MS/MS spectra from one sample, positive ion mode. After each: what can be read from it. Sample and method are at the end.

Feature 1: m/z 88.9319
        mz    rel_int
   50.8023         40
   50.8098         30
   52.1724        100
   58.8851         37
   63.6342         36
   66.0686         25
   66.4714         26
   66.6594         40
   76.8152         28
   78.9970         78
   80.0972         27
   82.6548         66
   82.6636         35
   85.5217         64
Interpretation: Likely inorganic or metal-containing ion. This scan alone may not settle the call. Retention 18.2 min.

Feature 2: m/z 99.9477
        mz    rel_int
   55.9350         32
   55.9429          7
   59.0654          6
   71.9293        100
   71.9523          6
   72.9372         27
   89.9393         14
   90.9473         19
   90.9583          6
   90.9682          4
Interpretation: Likely inorganic or metal-containing ion. Retention 18.4 min.

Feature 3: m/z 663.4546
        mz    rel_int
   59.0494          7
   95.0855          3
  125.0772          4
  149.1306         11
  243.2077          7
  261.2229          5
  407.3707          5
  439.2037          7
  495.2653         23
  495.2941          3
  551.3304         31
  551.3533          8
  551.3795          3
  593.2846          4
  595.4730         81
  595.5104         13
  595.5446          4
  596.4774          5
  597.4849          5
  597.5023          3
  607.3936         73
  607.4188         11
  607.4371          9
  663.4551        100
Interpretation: Likely formula C42H63O4P ([M+H]+, ion C42H64O4P+). Retention 17.2 min.
Annotated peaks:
- 59.0494 C3H7O+
- 95.0855 C7H11+
- 439.2037 C26H32O4P+
- 495.2653 C30H40O4P+
- 551.3304 C34H48O4P+
- 607.3936 C38H56O4P+ loss of C4H8
- 663.4551 C42H64O4P+ precursor
Candidates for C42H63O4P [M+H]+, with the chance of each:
- Tris(2,4-di-tert-butylphenyl)phosphate, CC(C)(C)c1ccc(OP(=O)(Oc2ccc(C(C)(C)C)cc2C(C)(C)C)Oc2ccc(C(C)(C)C)cc2C(C)(C)C)c(C(C)(C)C)c1 (43%)
- CC(C)(C)c1cc(OP(=O)(Oc2ccc(C(C)(C)C)cc2C(C)(C)C)Oc2ccc(C(C)(C)C)cc2C(C)(C)C)cc(C(C)(C)C)c1 (3%)
- not listed (54%)

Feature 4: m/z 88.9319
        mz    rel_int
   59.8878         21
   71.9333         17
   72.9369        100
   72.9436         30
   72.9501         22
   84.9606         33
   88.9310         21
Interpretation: Likely inorganic or metal-containing ion. Retention 18.9 min.

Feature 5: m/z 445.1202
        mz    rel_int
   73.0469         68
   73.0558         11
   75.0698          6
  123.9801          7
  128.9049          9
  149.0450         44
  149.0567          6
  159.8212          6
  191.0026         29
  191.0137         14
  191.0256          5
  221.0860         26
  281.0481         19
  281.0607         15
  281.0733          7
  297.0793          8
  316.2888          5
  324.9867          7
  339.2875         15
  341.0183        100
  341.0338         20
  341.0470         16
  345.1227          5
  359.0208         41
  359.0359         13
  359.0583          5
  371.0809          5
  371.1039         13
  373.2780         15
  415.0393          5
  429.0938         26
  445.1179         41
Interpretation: Likely siloxane background ion. This scan alone may not settle the call. Retention 14.3 min.

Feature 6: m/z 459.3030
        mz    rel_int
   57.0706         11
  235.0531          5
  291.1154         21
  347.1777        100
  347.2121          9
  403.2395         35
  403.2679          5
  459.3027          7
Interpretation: Tentative composition C28H44O3P+. Retention 18.1 min.
Annotated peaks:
- 57.0706 C4H9+
- 291.1154 C16H20O3P+
- 347.1777 C20H28O3P+
- 403.2395 C24H36O3P+ loss of C4H8
- 459.3027 C28H44O3P+ precursor
Candidates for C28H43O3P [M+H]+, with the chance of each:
- bis(2,4-ditert-butylphenyl) hydrogen phosphite, CC(C)(C)c1ccc(OP(O)Oc2ccc(C(C)(C)C)cc2C(C)(C)C)c(C(C)(C)C)c1 (45%)
- not listed (55%)

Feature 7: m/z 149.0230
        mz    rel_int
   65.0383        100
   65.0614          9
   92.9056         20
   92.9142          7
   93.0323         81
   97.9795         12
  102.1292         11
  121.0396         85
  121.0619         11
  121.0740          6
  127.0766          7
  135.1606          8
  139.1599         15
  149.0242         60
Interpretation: Composition C8H5O3+; not identified further. Retention 13.7 min.

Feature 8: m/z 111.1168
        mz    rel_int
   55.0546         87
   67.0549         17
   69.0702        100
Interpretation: Composition C8H15+; not identified further. Retention 14.1 min.
Annotated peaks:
- 55.0546 C4H7+ loss of C4H8
- 67.0549 C5H7+ loss of C3H8
- 69.0702 C5H9+ loss of C3H6

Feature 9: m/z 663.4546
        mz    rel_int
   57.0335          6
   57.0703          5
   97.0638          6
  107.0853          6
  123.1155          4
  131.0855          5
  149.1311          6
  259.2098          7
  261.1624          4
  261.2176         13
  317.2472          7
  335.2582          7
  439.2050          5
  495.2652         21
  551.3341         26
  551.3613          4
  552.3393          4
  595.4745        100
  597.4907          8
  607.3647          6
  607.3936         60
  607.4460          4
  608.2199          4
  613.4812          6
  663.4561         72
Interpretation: Likely formula C42H63O4P ([M+H]+, ion C42H64O4P+). Retention 18.0 min.

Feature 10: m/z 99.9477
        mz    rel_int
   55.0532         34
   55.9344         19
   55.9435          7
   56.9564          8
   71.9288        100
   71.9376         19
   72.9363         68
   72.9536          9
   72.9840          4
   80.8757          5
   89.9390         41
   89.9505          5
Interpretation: Likely inorganic or metal-containing ion. Retention 18.8 min.

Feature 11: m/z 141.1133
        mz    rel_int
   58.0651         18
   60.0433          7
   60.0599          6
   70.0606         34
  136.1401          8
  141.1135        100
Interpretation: Likely formula C6H12N4 ([M+H]+, ion C6H13N4+). Retention 14.9 min.

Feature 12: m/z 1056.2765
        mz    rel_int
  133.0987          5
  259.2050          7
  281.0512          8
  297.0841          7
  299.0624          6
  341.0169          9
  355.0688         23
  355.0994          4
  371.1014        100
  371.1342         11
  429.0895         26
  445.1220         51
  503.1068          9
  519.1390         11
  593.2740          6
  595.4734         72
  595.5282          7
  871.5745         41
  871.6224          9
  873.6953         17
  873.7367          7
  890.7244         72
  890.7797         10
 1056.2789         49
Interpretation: Likely siloxane background ion. This scan alone may not settle the call. Retention 17.7 min.

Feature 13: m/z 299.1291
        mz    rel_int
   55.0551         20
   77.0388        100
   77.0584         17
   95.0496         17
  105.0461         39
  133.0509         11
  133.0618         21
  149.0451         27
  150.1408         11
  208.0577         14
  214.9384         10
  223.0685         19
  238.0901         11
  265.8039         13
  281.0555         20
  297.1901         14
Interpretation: Composition C19H15N4+; not identified further. Much of the strong signal is not assigned to this ion. Retention 13.8 min.

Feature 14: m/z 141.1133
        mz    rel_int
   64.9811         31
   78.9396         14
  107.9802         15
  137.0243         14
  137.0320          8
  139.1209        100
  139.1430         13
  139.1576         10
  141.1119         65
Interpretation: Tentative composition C6H13N4+. Much of the strong signal is not assigned to this ion. Retention 13.8 min.

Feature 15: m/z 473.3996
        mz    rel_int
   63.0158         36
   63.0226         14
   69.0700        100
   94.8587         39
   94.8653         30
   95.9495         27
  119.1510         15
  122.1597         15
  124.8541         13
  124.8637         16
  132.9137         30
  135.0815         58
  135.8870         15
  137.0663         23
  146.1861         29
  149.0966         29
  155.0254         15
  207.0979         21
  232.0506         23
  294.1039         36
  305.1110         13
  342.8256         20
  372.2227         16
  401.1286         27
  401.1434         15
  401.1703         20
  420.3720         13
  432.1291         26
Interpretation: [M+H]+ of C31H52O3; a weak lead is alpha-TOCHOPHERYL ACETATE, CC(=O)Oc1c(C)c(C)c2c(c1C)CCC(C)(CCCC(C)CCCC(C)CCCC(C)C)O2 or something close to it. Much of the strong signal is not assigned to this ion. Retention 19.3 min.

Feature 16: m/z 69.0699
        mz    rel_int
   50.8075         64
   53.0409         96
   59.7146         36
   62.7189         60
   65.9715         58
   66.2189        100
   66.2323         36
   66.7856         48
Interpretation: Composition C5H9+; not identified further. This scan alone may not settle the call. Much of the strong signal is not assigned to this ion. Retention 14.1 min.

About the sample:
Species: Bacillus subtilis
Acquired on: 6545 Q-TOF LC/MS
Preparation in this study: Culture extracts analysed by LC-MS/MS on an Agilent 6545 Q-TOF.
Sample: strain: NCIB 3610
Data set: Bacillus subtilis 3610 TTC induction preliminary results v1
MassIVE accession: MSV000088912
